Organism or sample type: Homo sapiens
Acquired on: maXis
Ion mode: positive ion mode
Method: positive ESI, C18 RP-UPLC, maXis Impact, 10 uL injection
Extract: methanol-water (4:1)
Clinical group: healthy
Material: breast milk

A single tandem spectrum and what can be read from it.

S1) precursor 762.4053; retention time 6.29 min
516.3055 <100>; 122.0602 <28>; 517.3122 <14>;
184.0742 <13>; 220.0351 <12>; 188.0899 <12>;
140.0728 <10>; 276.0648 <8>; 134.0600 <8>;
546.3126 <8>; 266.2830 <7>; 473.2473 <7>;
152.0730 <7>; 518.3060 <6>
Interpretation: Tentative composition C40H60NO13+.
Fragment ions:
- m/z 122.0602 C7H8NO+
- m/z 134.0600 C8H8NO+
- m/z 184.0742 C9H12O4+•
- m/z 516.3055 C22H46NO12+
- m/z 546.3126 C23H48NO13+
